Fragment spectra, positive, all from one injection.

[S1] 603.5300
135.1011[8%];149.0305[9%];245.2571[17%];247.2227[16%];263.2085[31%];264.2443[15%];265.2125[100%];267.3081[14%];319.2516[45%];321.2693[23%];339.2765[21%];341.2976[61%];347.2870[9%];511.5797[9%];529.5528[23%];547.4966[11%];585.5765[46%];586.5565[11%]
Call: The ion is C39H71O4+. This scan alone may not settle the call. It comes off at 54.6 min.

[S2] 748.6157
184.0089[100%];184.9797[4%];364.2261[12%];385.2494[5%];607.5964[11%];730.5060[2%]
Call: Best ion formula, uncertain: C42H87NO7P+. This scan alone may not settle the call. It comes off at 55.1 min.

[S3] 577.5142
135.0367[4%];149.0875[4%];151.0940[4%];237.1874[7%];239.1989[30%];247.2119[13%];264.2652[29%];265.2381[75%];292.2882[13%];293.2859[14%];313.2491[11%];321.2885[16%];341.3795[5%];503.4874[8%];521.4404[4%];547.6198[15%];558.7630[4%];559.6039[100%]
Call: The ion is C37H69O4+. This scan alone may not settle the call. Much of the strong signal is not assigned to this ion. It comes off at 54.8 min.

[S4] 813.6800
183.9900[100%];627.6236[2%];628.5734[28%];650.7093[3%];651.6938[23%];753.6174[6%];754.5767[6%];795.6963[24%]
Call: Tentatively the lipid SM 42:2;O2 (C47H93N2O6P, [M+H]+). This scan alone may not settle the call. (p = 0.57). It comes off at 55.9 min.
Peak formulas, by exact mass: 183.9900 C7H5O4P+• | 628.5734 C38H79NO3P+

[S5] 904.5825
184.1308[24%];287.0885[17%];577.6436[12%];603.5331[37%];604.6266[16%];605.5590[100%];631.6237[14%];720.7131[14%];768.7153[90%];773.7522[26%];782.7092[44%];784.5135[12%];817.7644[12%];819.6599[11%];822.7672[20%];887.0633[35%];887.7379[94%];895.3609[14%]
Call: Best ion formula, uncertain: C47H87NO13P+. This scan alone may not settle the call. Much of the strong signal is not assigned to this ion. It comes off at 55.3 min.

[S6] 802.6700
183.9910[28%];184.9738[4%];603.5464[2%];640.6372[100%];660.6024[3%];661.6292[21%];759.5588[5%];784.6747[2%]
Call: Best ion formula, uncertain: C46H92NO9+. This scan alone may not settle the call. It comes off at 55.2 min.

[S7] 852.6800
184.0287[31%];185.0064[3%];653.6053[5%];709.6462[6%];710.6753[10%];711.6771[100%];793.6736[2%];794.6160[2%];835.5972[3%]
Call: C50H95NO7P+; most likely C50H94NO7P as [M+H]+. No structure assigned. This scan alone may not settle the call. (p = 0.76). It comes off at 54.7 min.
Peak formulas, by exact mass: 709.6462 C48H85O3+ | 710.6753 C48H88NO2+

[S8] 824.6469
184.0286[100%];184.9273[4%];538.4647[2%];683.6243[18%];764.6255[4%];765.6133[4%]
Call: Best ion formula, uncertain: C48H91NO7P+. Class: Glycerophospholipids. This scan alone may not settle the call. (p = 0.86). It comes off at 54.1 min.

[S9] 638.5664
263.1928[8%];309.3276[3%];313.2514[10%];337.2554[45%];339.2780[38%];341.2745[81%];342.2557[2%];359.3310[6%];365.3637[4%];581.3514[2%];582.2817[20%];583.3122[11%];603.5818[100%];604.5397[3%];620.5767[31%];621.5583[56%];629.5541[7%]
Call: Best ion formula, uncertain: C39H76NO5+. This scan alone may not settle the call. Much of the strong signal is not assigned to this ion. It comes off at 54.7 min.

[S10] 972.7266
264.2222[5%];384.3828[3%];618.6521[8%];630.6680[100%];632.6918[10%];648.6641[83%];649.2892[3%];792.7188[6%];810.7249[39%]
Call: The ion is C54H102NO13+. This scan alone may not settle the call. It comes off at 55.6 min.

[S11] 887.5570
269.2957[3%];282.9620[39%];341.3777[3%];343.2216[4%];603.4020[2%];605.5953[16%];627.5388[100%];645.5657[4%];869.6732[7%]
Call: Best ion formula, uncertain: C47H84O13P+. This scan alone may not settle the call. It comes off at 54.7 min.

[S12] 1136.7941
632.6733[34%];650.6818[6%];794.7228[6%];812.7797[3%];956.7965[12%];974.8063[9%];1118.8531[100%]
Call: Best ion formula, uncertain: C60H114NO18+. This scan alone may not settle the call. Much of the strong signal is not assigned to this ion. It comes off at 55.7 min.

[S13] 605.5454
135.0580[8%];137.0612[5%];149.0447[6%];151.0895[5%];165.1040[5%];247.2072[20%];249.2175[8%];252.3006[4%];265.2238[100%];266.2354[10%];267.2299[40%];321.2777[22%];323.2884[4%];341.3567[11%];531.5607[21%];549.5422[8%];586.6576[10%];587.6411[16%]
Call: Best ion formula, uncertain: C39H73O4+. It comes off at 55.6 min.

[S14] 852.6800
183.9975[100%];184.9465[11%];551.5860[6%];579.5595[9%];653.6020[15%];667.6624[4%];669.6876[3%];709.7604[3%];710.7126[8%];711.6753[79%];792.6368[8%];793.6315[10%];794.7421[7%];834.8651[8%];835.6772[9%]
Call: Best ion formula, uncertain: C50H95NO7P+. This scan alone may not settle the call. It comes off at 55.8 min.

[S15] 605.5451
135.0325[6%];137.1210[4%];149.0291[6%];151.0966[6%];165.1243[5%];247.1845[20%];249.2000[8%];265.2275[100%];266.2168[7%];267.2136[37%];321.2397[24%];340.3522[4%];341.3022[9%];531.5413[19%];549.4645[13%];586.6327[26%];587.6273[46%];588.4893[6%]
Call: Best ion formula, uncertain: C39H73O4+. It comes off at 54.6 min.

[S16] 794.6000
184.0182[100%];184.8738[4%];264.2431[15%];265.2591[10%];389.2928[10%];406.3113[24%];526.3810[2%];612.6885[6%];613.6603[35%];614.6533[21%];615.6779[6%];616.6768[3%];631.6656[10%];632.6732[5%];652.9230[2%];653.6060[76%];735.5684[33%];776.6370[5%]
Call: Best ion formula, uncertain: C46H85NO7P+. It comes off at 54.4 min.

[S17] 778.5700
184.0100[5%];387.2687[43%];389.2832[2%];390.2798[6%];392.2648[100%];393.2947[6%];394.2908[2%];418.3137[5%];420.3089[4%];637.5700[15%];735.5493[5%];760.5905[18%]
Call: Best ion formula, uncertain: C45H81NO7P+. This scan alone may not settle the call. (p = 0.83). It comes off at 54.2 min.

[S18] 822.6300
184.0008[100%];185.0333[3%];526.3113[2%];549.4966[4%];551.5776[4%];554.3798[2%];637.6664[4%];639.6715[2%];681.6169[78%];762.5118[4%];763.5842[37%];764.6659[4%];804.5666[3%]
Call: Best ion formula, uncertain: C48H89NO7P+. It comes off at 53.9 min.
Peak formulas, by exact mass: 549.4966 C32H70O4P+ | 763.5842 C45H82NO6P+•

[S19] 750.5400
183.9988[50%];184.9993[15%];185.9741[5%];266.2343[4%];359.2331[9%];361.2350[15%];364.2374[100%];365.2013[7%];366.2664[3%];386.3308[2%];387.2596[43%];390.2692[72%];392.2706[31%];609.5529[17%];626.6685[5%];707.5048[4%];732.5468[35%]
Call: Best ion formula, uncertain: C43H77NO7P+. This scan alone may not settle the call. It comes off at 55.8 min.

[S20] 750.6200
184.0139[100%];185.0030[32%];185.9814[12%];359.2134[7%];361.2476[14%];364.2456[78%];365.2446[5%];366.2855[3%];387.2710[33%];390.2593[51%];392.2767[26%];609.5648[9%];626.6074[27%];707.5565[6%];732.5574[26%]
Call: Best ion formula, uncertain: C45H84NO7+. This scan alone may not settle the call. (p = 0.67). It comes off at 54.7 min.
Peak formulas, by exact mass: 364.2456 C21H34NO4+ | 365.2446 C25H33O2+ | 387.2710 C21H39O6+ | 392.2767 C23H38NO4+

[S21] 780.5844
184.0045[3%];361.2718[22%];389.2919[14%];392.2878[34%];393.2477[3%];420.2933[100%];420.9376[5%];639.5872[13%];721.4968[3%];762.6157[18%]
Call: The ion is C45H83NO7P+. It comes off at 54.4 min.

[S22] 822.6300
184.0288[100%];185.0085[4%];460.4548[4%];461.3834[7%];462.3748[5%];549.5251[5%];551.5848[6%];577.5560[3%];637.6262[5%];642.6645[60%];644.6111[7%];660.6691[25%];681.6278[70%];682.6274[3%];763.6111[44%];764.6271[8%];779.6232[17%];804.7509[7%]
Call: Best ion formula, uncertain: C48H89NO7P+. It comes off at 55.0 min.
Peak formulas, by exact mass: 764.6271 C46H87NO5P+ (C2H2O2 lost) | 779.6232 C47H88O6P+ (HNCO lost)

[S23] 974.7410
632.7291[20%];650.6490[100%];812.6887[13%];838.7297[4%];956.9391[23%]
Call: Best ion formula, uncertain: C54H104NO13+. This scan alone may not settle the call. It comes off at 54.1 min.

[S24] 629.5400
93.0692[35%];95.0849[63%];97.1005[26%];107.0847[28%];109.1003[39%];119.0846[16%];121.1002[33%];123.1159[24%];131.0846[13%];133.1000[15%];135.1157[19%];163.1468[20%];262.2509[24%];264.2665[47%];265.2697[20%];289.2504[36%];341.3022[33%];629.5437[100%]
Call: Low-mass fragments fit 163.1468 C12H19+, 135.1157 C10H15+, 133.1000 C10H13+, 131.0846 C10H11+, 123.1159 C9H15+, 121.1002 C9H13+, 119.0846 C9H11+, 109.1003 C8H13+, 107.0847 C8H11+, 97.1005 C7H13+, 95.0849 C7H11+, 93.0692 C7H9+. Candidate ion formulas, none certain: C36H73N2O6+ (score 0.38, explains 96%). It comes off at 55.4 min.

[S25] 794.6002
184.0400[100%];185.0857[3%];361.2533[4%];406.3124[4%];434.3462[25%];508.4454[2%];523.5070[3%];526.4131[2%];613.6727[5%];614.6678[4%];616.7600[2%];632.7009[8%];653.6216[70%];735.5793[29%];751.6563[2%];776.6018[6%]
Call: Best ion formula, uncertain: C46H85NO7P+. This scan alone may not settle the call. It comes off at 55.5 min.

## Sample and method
Sample origin: Homo sapiens
Acquired on: LTQ Orbitrap Velos
Preparation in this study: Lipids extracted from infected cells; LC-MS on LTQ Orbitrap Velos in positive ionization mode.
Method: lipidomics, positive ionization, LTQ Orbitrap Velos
Material: cells
Strain: 2B4
Dose: MOI 5
Time: 36 h post-infection
Treatment: icSARS-CoV delta ORF6 mutant infection
Project: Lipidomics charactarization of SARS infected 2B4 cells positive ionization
Keywords: proteomics
Accession: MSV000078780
